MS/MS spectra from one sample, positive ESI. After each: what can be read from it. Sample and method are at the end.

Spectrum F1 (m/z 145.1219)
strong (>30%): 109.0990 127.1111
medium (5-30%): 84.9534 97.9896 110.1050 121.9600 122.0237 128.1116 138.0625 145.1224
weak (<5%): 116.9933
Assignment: Likely formula C8H16O2 ([M+H]+, ion C8H17O2+). A better scan would help confirm this. RT = 105 s.
Peak formulas, by exact mass: 145.1224: C8H17O2+ (precursor); 127.1111: C8H15O+ loss of H2O

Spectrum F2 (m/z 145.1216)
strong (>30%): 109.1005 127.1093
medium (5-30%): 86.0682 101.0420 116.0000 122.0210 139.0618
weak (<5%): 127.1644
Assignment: Ion formula C8H17O2+; adduct and structure open. A better scan would help confirm this. RT = 111 s

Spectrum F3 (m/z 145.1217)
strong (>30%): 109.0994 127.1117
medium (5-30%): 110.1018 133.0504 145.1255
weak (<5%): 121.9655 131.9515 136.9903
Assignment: Likely formula C8H16O2 ([M+H]+, ion C8H17O2+). A better scan would help confirm this. RT = 112 s.
Peak formulas, by exact mass: 127.1117: C8H15O+ loss of H2O

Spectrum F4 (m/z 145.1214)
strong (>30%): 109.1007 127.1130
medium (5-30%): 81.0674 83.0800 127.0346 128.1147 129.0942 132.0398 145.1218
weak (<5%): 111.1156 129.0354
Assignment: Ion formula C8H17O2+; adduct and structure open. A better scan would help confirm this. RT = 113 s

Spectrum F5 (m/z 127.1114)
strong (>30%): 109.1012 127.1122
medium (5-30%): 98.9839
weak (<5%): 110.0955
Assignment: Ion formula probably C8H15O+. RT = 114 s.
Peak formulas, by exact mass: 127.1122: C8H15O+ (precursor); 109.1012: C8H13+ loss of H2O

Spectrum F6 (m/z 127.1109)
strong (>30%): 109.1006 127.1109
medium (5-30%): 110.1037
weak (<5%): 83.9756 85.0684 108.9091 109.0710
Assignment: Ion formula C8H15O+; adduct and structure open. A better scan would help confirm this. RT = 115 s.
Peak formulas, by exact mass: 127.1109: C8H15O+ (precursor); 109.1006: C8H13+ loss of H2O

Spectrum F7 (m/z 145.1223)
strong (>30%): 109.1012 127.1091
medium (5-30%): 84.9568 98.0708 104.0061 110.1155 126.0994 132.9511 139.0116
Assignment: Likely formula C8H16O2 ([M+H]+, ion C8H17O2+). A better scan would help confirm this. RT = 115 s.
Peak formulas, by exact mass: 109.1012: C8H13+ loss of 2 H2O

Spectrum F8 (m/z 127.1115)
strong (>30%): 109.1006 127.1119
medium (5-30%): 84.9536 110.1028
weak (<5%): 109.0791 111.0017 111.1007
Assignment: Likely formula C8H14O ([M+H]+, ion C8H15O+). RT = 116 s.
Peak formulas, by exact mass: 127.1119: C8H15O+ (precursor); 109.1006: C8H13+ loss of H2O

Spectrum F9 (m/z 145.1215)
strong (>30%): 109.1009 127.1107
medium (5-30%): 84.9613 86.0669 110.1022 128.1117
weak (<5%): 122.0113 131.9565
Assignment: Likely formula C8H16O2 ([M+H]+, ion C8H17O2+). RT = 116 s.
Chance of each structure for C8H16O2 [M+H]+: Tetrahydro-2,5-dimethyl-2H-pyranmethanol, CC1CCC(C)(CO)OC1: 13%; none of these: 87%
Peak formulas, by exact mass: 127.1107: C8H15O+ loss of H2O; 109.1009: C8H13+ loss of 2 H2O

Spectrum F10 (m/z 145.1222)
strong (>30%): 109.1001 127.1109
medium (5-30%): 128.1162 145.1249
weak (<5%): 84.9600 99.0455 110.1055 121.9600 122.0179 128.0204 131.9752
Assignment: Likely formula C8H16O2 ([M+H]+, ion C8H17O2+). RT = 118 s.
Chance of each structure for C8H16O2 [M+H]+: Tetrahydro-2,5-dimethyl-2H-pyranmethanol, CC1CCC(C)(CO)OC1: 13%; none of these: 87%
Peak formulas, by exact mass: 127.1109: C8H15O+ loss of H2O; 109.1001: C8H13+ loss of 2 H2O

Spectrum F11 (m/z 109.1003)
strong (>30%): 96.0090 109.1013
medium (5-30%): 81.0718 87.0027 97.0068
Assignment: Ion formula probably C8H13+. A better scan would help confirm this. RT = 119 s

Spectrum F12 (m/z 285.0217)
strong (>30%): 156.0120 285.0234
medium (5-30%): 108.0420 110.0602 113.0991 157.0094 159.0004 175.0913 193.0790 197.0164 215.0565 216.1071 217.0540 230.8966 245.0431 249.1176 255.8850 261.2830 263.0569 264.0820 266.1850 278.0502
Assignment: [M+H]+ of C10H9ClN4O2S; best candidate, uncertain: Sulfaclozine, Nc1ccc(S(=O)(=O)Nc2cncc(Cl)n2)cc1. Likely class: Benzene and substituted derivatives. RT = 123 s.
Chance of each structure for C10H9ClN4O2S [M+H]+: Sulfaclozine, Nc1ccc(S(=O)(=O)Nc2cncc(Cl)n2)cc1: 58%; Sulfachloropyridazine, Nc1ccc(S(=O)(=O)Nc2ccc(Cl)nn2)cc1: 30%; none of these: 12%
Peak formulas, by exact mass: 217.0540: C10H9N4S+ loss of HClO2; 215.0565: C10H7N4O2+ loss of H3ClS; 156.0120: C6H6NO2S+; 110.0602: C6H8NO+

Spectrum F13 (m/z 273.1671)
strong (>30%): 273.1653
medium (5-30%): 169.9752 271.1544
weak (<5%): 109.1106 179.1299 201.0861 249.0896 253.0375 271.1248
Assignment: Ion formula probably C12H26NaO5+. Another ion of the same compound would help confirm this. RT = 125 s

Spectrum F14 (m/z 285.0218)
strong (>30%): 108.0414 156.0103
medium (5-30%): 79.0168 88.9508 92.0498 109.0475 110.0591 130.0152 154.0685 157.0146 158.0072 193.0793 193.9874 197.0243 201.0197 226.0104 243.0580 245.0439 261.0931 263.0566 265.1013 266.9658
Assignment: [M+H]+ of C10H9ClN4O2S; best candidate, uncertain: Sulfachloropyridazine, Nc1ccc(S(=O)(=O)Nc2ccc(Cl)nn2)cc1. Likely class: Benzene and substituted derivatives. A better scan would help confirm this. RT = 131 s.
Chance of each structure for C10H9ClN4O2S [M+H]+: Sulfachloropyridazine, Nc1ccc(S(=O)(=O)Nc2ccc(Cl)nn2)cc1: 54%; Sulfaclozine, Nc1ccc(S(=O)(=O)Nc2cncc(Cl)n2)cc1: 32%; none of these: 14%
Peak formulas, by exact mass: 156.0103: C6H6NO2S+; 130.0152: C4H5ClN3+; 110.0591: C6H8NO+; 92.0498: C6H6N+; 79.0168: C5H3O+

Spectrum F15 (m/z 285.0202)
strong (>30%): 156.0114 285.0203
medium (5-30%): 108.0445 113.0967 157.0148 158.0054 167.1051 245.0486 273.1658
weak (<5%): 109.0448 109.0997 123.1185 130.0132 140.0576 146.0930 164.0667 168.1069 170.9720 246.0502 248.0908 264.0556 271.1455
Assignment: [M+H]+ of C10H9ClN4O2S; best candidate, uncertain: Sulfachloropyridazine, Nc1ccc(S(=O)(=O)Nc2ccc(Cl)nn2)cc1. Likely class: Benzene and substituted derivatives. RT = 132 s.
Chance of each structure for C10H9ClN4O2S [M+H]+: Sulfachloropyridazine, Nc1ccc(S(=O)(=O)Nc2ccc(Cl)nn2)cc1: 58%; Sulfaclozine, Nc1ccc(S(=O)(=O)Nc2cncc(Cl)n2)cc1: 35%; sulfachlorpyrazine, Nc1ccc(S(=O)(=O)Nc2cnc(Cl)cn2)cc1: 3%; none of these: 4%
Peak formulas, by exact mass: 285.0203: C10H10ClN4O2S+ (precursor); 156.0114: C6H6NO2S+; 108.0445: C6H6NO+

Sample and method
Organism or sample type: Citrus sinensis
Mass spectrometer: maXis 4G
Study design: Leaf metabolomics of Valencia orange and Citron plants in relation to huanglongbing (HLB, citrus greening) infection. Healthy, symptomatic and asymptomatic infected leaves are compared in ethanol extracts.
Extract: ethanol
Strain: Valencia orange
Material: leaf
Data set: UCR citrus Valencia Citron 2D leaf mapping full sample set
